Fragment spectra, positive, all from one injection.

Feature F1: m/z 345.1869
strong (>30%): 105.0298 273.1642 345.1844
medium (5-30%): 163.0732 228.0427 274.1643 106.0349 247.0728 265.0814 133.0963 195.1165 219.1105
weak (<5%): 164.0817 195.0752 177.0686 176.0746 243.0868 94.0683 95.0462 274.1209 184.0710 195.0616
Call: Ion C15H30NaO7+, likely [M+Na]+ of C15H30O7; structure open. This scan alone may not settle the call. Confidence 0.90. RT 3.9 min.
Peak assignments: m/z 345.1844 C15H30NaO7+ (precursor) | m/z 273.1642 C12H26NaO5+ (loss of C3H4O2) | m/z 163.0732 C10H11O2+ (loss of C5H19NaO5) | m/z 95.0462 C4H8NaO+
Structure candidates for C15H30O7 [M+Na]+, most likely first: CCCCOCCOCCOCCOCCOCCC(=O)O 21% | CC(O)COC(C)COC(C)COC(C)COCCC(=O)O 6% | CC(O)COC(C)COC(C)COC(C)COC(C)C(=O)O (in silico) 5% | not listed 68%

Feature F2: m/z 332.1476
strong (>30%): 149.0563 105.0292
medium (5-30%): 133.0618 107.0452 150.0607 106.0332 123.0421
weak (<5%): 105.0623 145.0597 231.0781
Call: Best ion formula, uncertain: C18H22NO5+. This ion alone may not settle the call. Much of the strong signal is not assigned to this ion. RT 4.3 min.

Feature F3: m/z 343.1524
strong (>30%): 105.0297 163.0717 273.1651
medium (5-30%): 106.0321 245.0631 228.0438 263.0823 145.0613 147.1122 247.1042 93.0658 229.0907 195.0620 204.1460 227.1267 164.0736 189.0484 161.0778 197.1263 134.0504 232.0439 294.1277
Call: The ion is C20H23O5+. Much of the strong signal is not assigned to this ion. RT 3.9 min.

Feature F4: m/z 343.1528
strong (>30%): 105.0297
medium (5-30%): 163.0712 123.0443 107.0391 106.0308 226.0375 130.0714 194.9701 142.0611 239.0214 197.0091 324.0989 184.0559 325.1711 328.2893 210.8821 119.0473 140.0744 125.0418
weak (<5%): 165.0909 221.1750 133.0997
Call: Best ion formula, uncertain: C20H23O5+. Much of the strong signal is not assigned to this ion. RT 4.3 min.

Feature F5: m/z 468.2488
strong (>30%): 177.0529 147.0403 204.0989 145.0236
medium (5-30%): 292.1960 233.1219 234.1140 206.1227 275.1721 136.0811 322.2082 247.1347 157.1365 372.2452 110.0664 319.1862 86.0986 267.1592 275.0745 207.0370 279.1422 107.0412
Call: [M+H]+ of C26H33N3O5; a weak lead is COc1cc(C=CC(=O)NCCCCNCCCNC(=O)C=Cc2ccc(O)cc2)ccc1O or something close to it. Confidence 0.51. RT 3.7 min.
Peak assignments: m/z 322.2082 C17H28N3O3+ (loss of C9H6O2) | m/z 319.1862 C19H27O4+ (loss of C7H7N3O) | m/z 275.1721 C16H23N2O2+ (loss of C10H11NO3) | m/z 234.1140 C16H14N2+• | m/z 207.0370 C9H7N2O4+ | m/z 204.0989 C12H14NO2+ | m/z 177.0529 C10H9O3+ | m/z 147.0403 C7H5N3O+• | m/z 145.0236 C4H5N2O4+
Structure candidates for C26H33N3O5 [M+H]+, most likely first: COc1cc(C=CC(=O)NCCCCNCCCNC(=O)C=Cc2ccc(O)cc2)ccc1O 8% | COc1cc(C=CC(=O)N(CCCCN)CCCNC(=O)C=Cc2ccc(O)cc2)ccc1O 6% | COc1cc(C=CC(=O)N(CCCN)CCCCNC(=O)C=Cc2ccc(O)cc2)ccc1O 4% | COc1cc(C=CC(=O)NCCCNCCCCNC(=O)C=Cc2ccc(O)cc2)ccc1O 4% | not listed 78%

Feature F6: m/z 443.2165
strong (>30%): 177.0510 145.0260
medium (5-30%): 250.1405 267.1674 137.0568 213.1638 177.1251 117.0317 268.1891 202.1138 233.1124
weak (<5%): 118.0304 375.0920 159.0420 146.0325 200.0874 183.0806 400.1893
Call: The ion is C24H31N2O6+. This scan alone may not settle the call. RT 4.2 min.

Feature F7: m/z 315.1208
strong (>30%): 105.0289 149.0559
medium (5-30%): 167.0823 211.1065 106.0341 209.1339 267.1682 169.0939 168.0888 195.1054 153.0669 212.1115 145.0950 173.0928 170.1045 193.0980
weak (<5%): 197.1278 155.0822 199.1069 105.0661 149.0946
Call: The ion is C18H19O5+. Much of the strong signal is not assigned to this ion. RT 4.4 min.

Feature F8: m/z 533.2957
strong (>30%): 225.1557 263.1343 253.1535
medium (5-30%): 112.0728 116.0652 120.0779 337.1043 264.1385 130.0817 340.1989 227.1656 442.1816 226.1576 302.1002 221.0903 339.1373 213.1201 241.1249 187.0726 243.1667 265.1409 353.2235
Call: Ion C27H41N4O7+, likely [M+H]+ of C27H40N4O7; structure open. This scan alone may not settle the call. Confidence 0.86. RT 3.6 min.
Peak assignments: m/z 353.2235 C15H33N2O7+ (loss of C12H8N2) | m/z 340.1989 C20H26N3O2+ (loss of C7H15NO5) | m/z 302.1002 C16H16NO5+ | m/z 263.1343 C14H19N2O3+ | m/z 253.1535 C13H21N2O3+ | m/z 243.1667 C12H23N2O3+ | m/z 241.1249 C9H21O7+ | m/z 227.1656 C16H21N+• | m/z 225.1557 C12H21N2O2+ | m/z 221.0903 C11H13N2O3+ | m/z 213.1201 C10H17N2O3+ | m/z 187.0726 C12H11O2+

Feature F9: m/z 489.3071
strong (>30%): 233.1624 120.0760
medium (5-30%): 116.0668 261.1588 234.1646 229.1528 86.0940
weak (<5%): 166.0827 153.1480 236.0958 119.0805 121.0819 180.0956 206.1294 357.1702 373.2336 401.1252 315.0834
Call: Best ion formula, uncertain: C26H41N4O5+. Class: Polypeptides. Confidence 0.58. RT 4.1 min.
Peak assignments: m/z 233.1624 C14H21N2O+ | m/z 229.1528 C11H21N2O3+ | m/z 180.0956 C5H14N3O4+ | m/z 120.0760 C3H10N3O2+ | m/z 119.0805 C4H11N2O2+

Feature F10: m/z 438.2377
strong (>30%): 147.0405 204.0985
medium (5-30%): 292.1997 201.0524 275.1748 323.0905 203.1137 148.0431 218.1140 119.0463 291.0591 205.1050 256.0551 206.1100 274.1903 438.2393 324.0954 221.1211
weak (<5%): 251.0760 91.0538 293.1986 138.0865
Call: [M+H]+ of C25H31N3O4; a weak lead is Dicoumaroyl Spermidine, O=C(C=Cc1ccc(O)cc1)NCCCCNCCCNC(=O)C=Cc1ccc(O)cc1 or something close to it. Confidence 0.57. RT 3.7 min.
Peak assignments: m/z 293.1986 C20H25N2+ (loss of C5H7NO4) | m/z 292.1997 C16H26N3O2+ (loss of C9H6O2) | m/z 275.1748 C21H23+ (loss of C4H9N3O4) | m/z 218.1140 C13H16NO2+ | m/z 206.1100 C7H16N3O4+ | m/z 204.0985 C12H14NO2+ | m/z 201.0524 C12H9O3+ | m/z 147.0405 C7H5N3O+• | m/z 138.0865 C3H12N3O3+ | m/z 91.0538 C7H7+
Structure candidates for C25H31N3O4 [M+H]+, most likely first: Dicoumaroyl Spermidine, O=C(C=Cc1ccc(O)cc1)NCCCCNCCCNC(=O)C=Cc1ccc(O)cc1 26% | O=C1CC(c2ccc(O)cc2)NCCCN(C(=O)C=Cc2ccc(O)cc2)CCCCN1 11% | O=C1CC(c2ccc(O)cc2)NCCCCN(C(=O)C=Cc2ccc(O)cc2)CCCN1 (in silico) 3% | not listed 60%

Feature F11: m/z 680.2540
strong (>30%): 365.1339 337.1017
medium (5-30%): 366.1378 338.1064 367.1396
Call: Tentative formulas, best first: C32H42NO15+ (100% of fragment height). RT 4.3 min.

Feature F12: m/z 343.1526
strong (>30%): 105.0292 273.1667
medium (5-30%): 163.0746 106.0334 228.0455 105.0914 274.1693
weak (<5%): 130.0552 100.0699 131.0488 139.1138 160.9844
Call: Best ion formula, uncertain: C20H23O5+. Much of the strong signal is not assigned to this ion. RT 4.0 min.

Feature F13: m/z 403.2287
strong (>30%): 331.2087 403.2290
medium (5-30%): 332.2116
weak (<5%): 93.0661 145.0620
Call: Ion C18H36NaO8+, likely [M+Na]+ of C18H36O8; structure open. Confidence 0.79. RT 4.3 min.
Peak assignments: m/z 403.2290 C18H36NaO8+ (precursor) | m/z 331.2087 C17H31O6+ (loss of CH5NaO2)
Structure candidates for C18H36O8 [M+Na]+, most likely first: CC(O)COC(C)COC(C)COC(C)COC(C)COCCC(=O)O 30% | CCC(C)COCCOCCOCCOCCOCCOCCC(=O)O 12% | CC(O)COC(C)COC(C)COC(C)COC(C)COC(C)C(=O)O (in silico) 3% | not listed 55%

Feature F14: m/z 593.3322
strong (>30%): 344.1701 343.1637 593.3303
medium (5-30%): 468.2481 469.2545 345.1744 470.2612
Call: Ion C33H45N4O6+, likely [M+H]+ of C33H44N4O6; structure open. Class: Tetrapyrroles and derivatives. Confidence 0.73. RT 4.4 min.
Peak assignments: m/z 593.3303 C33H45N4O6+ (precursor) | m/z 469.2545 C28H37O6+ (loss of C5H8N4) | m/z 468.2481 C31H34NO3+ (loss of C2H11N3O3) | m/z 344.1701 C22H22N3O+
Structure candidates for C33H44N4O6 [M+H]+, most likely first: CCC1=C(C)C(Cc2[nH]c(C=C3N=C(CC4NC(=O)C(C)C4CC)C(C)=C3CCC(=O)O)c(CCC(=O)O)c2C)NC1=O (in silico) 16% | not listed 84%

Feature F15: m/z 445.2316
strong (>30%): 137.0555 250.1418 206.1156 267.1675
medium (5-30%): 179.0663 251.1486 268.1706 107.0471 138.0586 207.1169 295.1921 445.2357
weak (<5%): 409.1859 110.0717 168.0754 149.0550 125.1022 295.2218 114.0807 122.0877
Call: Best ion formula, uncertain: C24H33N2O6+. Confidence 0.57. RT 3.9 min.
Peak assignments: m/z 267.1675 C14H23N2O3+ (loss of C10H10O3) | m/z 251.1486 C14H21NO3+• | m/z 250.1418 C14H20NO3+ (loss of C10H13NO3) | m/z 206.1156 C12H16NO2+ | m/z 149.0550 C4H9N2O4+ | m/z 107.0471 C7H7O+
Structure candidates for C24H32N2O6 [M+H]+, most likely first: JBIR-94, COc1cc(CCC(=O)NCCCCNC(=O)CCc2ccc(O)c(OC)c2)ccc1O 38% | not listed 62%

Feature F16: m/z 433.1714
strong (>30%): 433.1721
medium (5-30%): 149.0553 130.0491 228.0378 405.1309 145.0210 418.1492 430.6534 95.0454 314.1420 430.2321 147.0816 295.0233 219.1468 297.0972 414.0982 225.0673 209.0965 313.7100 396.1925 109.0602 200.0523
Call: [M+Na]+ of C23H26N2O5, probably COc1cc(C=CC(=O)NCCCCNC(=O)C=Cc2ccc(O)cc2)ccc1O. Class: Cinnamic acids and derivatives. This ion alone may not settle the call. Confidence 0.71. RT 4.3 min.
Peak assignments: m/z 433.1721 C23H26N2NaO5+ (precursor) | m/z 219.1468 C13H19N2O+ | m/z 200.0523 C8H10NO5+ | m/z 149.0553 C7H10NaO2+ | m/z 145.0210 C2H6N2NaO4+ | m/z 130.0491 C5H8NO3+ | m/z 95.0454 C4H8NaO+

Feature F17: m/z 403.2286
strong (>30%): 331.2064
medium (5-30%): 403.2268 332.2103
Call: Ion C18H36NaO8+, likely [M+Na]+ of C18H36O8; structure open. Confidence 0.85. RT 4.3 min.
Structure candidates for C18H36O8 [M+Na]+, most likely first: CC(O)COC(C)COC(C)COC(C)COC(C)COCCC(=O)O 30% | CCC(C)COCCOCCOCCOCCOCCOCCC(=O)O 12% | CC(O)COC(C)COC(C)COC(C)COC(C)COC(C)C(=O)O (in silico) 3% | not listed 55%

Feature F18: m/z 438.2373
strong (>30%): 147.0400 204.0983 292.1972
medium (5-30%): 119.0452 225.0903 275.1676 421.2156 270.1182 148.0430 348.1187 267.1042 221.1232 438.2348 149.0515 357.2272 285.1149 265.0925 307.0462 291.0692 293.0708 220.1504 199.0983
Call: [M+H]+ of C25H31N3O4, probably Dicoumaroyl Spermidine, O=C(C=Cc1ccc(O)cc1)NCCCCNCCCNC(=O)C=Cc1ccc(O)cc1. Confidence 0.82. RT 3.8 min.
Peak assignments: m/z 438.2348 C25H32N3O4+ (precursor) | m/z 292.1972 C16H26N3O2+ (loss of C9H6O2) | m/z 265.0925 C16H13N2O2+ (loss of C9H19NO2) | m/z 220.1504 C10H22NO4+ | m/z 204.0983 C12H14NO2+ from *CCCNC(=O)C=Cc1ccc(O)cc1 | m/z 147.0400 C7H5N3O+•
Structure candidates for C25H31N3O4 [M+H]+, most likely first: Dicoumaroyl Spermidine, O=C(C=Cc1ccc(O)cc1)NCCCCNCCCNC(=O)C=Cc1ccc(O)cc1 82% | not listed 18%

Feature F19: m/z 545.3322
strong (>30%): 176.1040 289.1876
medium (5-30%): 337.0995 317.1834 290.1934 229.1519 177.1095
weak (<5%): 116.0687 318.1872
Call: Ion C29H45N4O6+, likely [M+H]+ of C29H44N4O6; structure open. Confidence 0.75. RT 4.3 min.
Peak assignments: m/z 317.1834 C18H25N2O3+ | m/z 289.1876 C17H25N2O2+ | m/z 229.1519 C11H21N2O3+ | m/z 116.0687 C5H10NO2+

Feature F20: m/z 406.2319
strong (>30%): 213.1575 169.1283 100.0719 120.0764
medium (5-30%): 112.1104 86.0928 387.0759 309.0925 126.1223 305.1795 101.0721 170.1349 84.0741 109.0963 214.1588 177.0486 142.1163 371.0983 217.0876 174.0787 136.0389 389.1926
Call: Best ion formula, uncertain: C21H32N3O5+. This scan alone may not settle the call. RT 4.1 min.

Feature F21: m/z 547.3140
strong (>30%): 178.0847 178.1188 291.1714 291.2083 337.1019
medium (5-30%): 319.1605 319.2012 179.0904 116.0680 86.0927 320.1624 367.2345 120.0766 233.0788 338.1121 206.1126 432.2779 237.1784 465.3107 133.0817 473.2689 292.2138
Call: Ion C28H43N4O7+, likely [M+H]+ of C28H42N4O7; structure open. This scan alone may not settle the call. Confidence 0.72. RT 4.1 min.
Peak assignments: m/z 473.2689 C25H37N4O5+ (loss of C3H6O2) | m/z 367.2345 C23H31N2O2+ (loss of C5H12N2O5) | m/z 319.2012 C23H27O+ | m/z 319.1605 C17H23N2O4+ | m/z 291.2083 C22H27+ | m/z 291.1714 C21H23O+ | m/z 237.1784 C10H25N2O4+ | m/z 178.0847 C10H12NO2+

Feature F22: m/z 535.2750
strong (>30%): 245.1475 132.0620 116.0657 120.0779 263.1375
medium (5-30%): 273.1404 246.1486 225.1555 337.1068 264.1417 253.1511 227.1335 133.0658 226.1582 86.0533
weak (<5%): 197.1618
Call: Ion C26H39N4O8+, likely [M+H]+ of C26H38N4O8; structure open. Class: Polypeptides. Confidence 0.90. RT 3.7 min.
Peak assignments: m/z 273.1404 C12H21N2O5+ | m/z 263.1375 C14H19N2O3+ | m/z 253.1511 C13H21N2O3+ | m/z 245.1475 C11H21N2O4+ | m/z 227.1335 C6H19N4O5+ | m/z 197.1618 C11H21N2O+

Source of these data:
Source: Mus musculus
MS platform: maXis
Sample metadata: strain: C57BL/6NHsd; material: feces
Study: Letrozole Treated Mice Fecal Metabolome
